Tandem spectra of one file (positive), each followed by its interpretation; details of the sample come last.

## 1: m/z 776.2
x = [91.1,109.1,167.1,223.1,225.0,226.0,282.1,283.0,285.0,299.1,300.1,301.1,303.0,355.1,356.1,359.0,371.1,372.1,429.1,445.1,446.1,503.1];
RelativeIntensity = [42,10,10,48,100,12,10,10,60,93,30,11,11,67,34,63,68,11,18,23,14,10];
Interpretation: Reads as siloxane background ion. Observed at 344 s.

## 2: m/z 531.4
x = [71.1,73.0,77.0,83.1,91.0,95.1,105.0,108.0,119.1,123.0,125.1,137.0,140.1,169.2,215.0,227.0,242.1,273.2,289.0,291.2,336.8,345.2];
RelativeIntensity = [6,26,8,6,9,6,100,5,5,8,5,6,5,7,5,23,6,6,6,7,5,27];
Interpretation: [M+H]+ of C30H58O5S; a weak lead is CCCCCCCCCCCCOC(=O)CCSCCC(=O)OCCCCCCC(O)CCCCC or something close to it. Observed at 350 s.
Possible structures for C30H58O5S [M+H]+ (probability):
- Didodecyl 3,3'-sulphinylbispropionate, CCCCCCCCCCCCOC(=O)CC[S+]([O-])CCC(=O)OCCCCCCCCCCCC (0.30)
- CCCCCCCCCCCCOC(=O)CCSCCC(=O)OCCCCCCC(O)CCCCC (0.06)
- none of these (0.64)

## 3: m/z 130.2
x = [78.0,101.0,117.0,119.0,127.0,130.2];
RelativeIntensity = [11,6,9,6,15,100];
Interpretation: Ion formula probably C8H20N+. Observed at 373 s.

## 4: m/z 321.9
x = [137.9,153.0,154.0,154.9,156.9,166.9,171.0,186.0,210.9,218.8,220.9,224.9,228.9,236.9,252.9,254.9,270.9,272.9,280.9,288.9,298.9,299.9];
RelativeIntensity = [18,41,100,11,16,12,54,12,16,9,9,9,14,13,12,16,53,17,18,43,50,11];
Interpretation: Reads as inorganic or metal-containing ion. A better scan would help confirm this. Observed at 393 s.

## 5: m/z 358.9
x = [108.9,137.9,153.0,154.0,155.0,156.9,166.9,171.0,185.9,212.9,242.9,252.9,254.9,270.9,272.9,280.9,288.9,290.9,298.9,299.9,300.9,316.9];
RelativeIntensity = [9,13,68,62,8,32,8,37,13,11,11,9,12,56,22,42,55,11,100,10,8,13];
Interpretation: Reads as inorganic or metal-containing ion. A better scan would help confirm this. Observed at 395 s.

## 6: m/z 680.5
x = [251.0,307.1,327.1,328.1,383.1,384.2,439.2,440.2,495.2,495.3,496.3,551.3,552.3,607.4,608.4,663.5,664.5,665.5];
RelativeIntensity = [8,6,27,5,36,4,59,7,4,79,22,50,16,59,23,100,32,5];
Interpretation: [M+NH4]+ of C42H63O4P; probably Tris(2,4-di-tert-butylphenyl)phosphate, CC(C)(C)c1ccc(OP(=O)(Oc2ccc(C(C)(C)C)cc2C(C)(C)C)Oc2ccc(C(C)(C)C)cc2C(C)(C)C)c(C(C)(C)C)c1 or a near isomer. Likely class: Organic phosphoric acids and derivatives. Observed at 413 s.
Possible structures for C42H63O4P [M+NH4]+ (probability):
- Tris(2,4-di-tert-butylphenyl)phosphate, CC(C)(C)c1ccc(OP(=O)(Oc2ccc(C(C)(C)C)cc2C(C)(C)C)Oc2ccc(C(C)(C)C)cc2C(C)(C)C)c(C(C)(C)C)c1 (0.39)
- none of these (0.61)

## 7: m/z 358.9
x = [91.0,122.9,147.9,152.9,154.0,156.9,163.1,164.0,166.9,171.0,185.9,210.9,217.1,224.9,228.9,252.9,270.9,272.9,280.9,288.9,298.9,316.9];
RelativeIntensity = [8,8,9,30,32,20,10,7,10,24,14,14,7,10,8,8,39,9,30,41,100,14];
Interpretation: Reads as inorganic or metal-containing ion. A better scan would help confirm this. Observed at 416 s.

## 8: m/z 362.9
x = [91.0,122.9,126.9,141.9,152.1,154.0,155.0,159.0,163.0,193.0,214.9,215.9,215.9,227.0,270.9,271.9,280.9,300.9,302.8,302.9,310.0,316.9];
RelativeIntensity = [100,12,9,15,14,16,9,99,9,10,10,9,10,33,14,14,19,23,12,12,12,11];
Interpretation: Reads as inorganic or metal-containing ion. A better scan would help confirm this. Observed at 444 s.

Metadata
Instrument: Maxis II HD Bruker q-TOF
This injection: run type: standard
Dataset: NIH NPAC ACONN Natural Products 2179 Standards analyzed by untargeted LC-MS/MS in positive ion mode part 2
Repository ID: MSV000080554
